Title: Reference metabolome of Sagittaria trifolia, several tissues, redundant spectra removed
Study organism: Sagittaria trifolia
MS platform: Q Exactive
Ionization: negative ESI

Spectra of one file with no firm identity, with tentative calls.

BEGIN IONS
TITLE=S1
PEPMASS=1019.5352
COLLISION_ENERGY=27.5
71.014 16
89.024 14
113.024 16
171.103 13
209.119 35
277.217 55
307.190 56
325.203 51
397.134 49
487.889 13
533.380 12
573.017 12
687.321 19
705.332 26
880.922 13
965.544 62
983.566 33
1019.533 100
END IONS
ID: Small ions: 171.103 C9H15O3-, 113.024 C5H5O3-, 89.024 C3H5O3-, 71.014 C3H3O2-. Possible markers: 113.024 (hexuronic acid or hexose fragment), 89.024 (lactate).

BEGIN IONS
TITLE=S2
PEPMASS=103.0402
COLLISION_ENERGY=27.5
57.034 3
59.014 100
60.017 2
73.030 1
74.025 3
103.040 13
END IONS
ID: [M-H]- of C4H8O3; best candidate, uncertain: 3-hydroxybutyric acid, CC(O)CC(=O)O. Confidence 0.66.
Structure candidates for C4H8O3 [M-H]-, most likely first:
  3-hydroxybutyric acid, CC(O)CC(=O)O, p=0.66
  1,3-Dihydroxybutan-2-one, CC(O)C(=O)CO, p=0.10
  not listed, p=0.24

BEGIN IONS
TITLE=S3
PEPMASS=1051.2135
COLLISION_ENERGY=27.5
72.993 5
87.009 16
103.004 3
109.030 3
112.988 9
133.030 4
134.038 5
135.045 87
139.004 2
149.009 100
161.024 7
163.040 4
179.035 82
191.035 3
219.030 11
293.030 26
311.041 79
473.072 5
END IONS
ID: Small ions: 87.009 C3H3O3-, 72.993 C2HO3-.

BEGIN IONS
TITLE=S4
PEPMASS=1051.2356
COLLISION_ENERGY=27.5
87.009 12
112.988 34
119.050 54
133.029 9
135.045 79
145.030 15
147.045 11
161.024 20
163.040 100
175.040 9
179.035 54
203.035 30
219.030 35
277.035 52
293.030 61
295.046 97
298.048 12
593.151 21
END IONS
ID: Ion formula probably C49H47O26-. Confidence 0.57.

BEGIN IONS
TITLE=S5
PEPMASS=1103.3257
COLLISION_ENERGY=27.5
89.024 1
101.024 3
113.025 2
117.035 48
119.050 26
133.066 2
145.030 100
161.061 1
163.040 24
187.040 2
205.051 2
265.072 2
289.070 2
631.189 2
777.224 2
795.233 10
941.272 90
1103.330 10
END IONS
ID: [M-H]- of C51H60O27; a weak lead is CC(=O)OC1C(O)C(CO)OC(OC2C(OC(=O)C=Cc3ccc(O)cc3)C(CO)OC(OC3(COC(=O)C=Cc4ccc(O)cc4)OC(CO)C(O)C3OC(=O)c3ccccc3)C2OC2OC(CO)C(O)C(O)C2O)C1O or something close to it. Confidence 0.51.
Structure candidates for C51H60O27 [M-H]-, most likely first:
  CC(=O)OC1C(O)C(CO)OC(OC2C(OC(=O)C=Cc3ccc(O)cc3)C(CO)OC(OC3(COC(=O)C=Cc4ccc(O)cc4)OC(CO)C(O)C3OC(=O)c3ccccc3)C2OC2OC(CO)C(O)C(O)C2O)C1O, p=0.16
  CC(=O)OCC1OC(OC2C(OC(=O)C=Cc3ccc(O)cc3)C(CO)OC(OC3(COC(=O)C=Cc4ccc(O)cc4)OC(CO)C(O)C3OC(=O)c3ccccc3)C2OC2OC(CO)C(O)C(O)C2O)C(O)C(O)C1O, p=0.16
  CC(=O)OCC1OC(OC2C(OC(=O)C=Cc3ccc(O)cc3)C(COC(C)=O)OC(OC3(COC(=O)c4ccccc4)OC(CO)C(O)C3OC(=O)c3ccccc3)C2OC2OC(CO)C(O)C(O)C2O)C(O)C(O)C1O, p=0.11
  not listed, p=0.57

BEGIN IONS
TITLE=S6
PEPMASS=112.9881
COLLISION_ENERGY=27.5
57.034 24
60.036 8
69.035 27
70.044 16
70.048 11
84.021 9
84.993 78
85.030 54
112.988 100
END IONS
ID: Ion C4HO4-, likely [M-H]- of C4H2O4; structure open.

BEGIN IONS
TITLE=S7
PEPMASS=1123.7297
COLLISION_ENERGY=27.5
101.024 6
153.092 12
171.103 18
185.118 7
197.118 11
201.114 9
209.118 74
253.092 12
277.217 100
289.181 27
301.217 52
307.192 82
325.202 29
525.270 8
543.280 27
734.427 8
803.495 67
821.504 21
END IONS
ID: Small ions: 171.103 C9H15O3-, 153.092 C9H13O2-, 101.024 C4H5O3-.

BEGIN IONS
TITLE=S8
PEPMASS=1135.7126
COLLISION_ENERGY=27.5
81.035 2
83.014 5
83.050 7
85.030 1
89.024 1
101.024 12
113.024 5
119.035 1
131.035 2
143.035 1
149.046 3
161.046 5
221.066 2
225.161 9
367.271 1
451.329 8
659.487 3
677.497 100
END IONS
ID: Small ions: 161.046 C6H9O5-, 101.024 C4H5O3-, 83.050 C5H7O-.

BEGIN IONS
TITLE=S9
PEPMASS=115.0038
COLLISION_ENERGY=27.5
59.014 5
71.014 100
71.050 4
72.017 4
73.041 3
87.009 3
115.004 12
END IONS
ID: [M-H]- of C4H4O4, probably Fumaric acid, O=C(O)C=CC(=O)O. Confidence 0.81.
Structure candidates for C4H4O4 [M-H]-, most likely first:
  Fumaric acid, O=C(O)C=CC(=O)O, p=0.81
  not listed, p=0.19

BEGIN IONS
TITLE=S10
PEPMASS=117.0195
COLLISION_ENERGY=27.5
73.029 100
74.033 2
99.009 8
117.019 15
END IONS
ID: [M-H]- of C4H6O4, probably Succinic acid, O=C(O)CCC(=O)O. Confidence 0.73.
Structure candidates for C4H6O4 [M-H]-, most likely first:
  Succinic acid, O=C(O)CCC(=O)O, p=0.73
  not listed, p=0.27

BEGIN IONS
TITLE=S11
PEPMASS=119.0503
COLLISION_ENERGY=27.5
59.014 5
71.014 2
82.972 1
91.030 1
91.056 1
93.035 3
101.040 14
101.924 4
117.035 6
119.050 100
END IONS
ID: Ion C8H7O-, likely [M-H]- of C8H8O; structure open.

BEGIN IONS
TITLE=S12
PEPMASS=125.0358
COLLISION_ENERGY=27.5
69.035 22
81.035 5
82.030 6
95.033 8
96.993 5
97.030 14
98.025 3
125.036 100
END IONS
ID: Ion C5H5N2O2-, likely [M-H]- of C5H6N2O2; structure open.

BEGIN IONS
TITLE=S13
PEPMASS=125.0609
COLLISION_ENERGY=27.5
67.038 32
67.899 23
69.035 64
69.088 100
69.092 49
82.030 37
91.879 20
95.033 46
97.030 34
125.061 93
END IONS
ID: Ion C7H9O2-, likely [M-H]- of C7H10O2; structure open.

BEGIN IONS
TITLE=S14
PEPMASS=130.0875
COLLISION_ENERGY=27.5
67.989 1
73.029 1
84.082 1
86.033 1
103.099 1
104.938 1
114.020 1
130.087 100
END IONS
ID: Composition C6H12NO2-; not identified further.

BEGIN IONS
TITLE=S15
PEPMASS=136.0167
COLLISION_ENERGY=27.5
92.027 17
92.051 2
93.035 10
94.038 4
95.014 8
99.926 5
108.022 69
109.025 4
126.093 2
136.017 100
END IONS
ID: Formula candidates: C3H7NO3P-, score 0.54. If right, neutral C3H8NO3P, [M-H]-. Losses from the precursor: CO to 108.022, CO2 to 92.027.
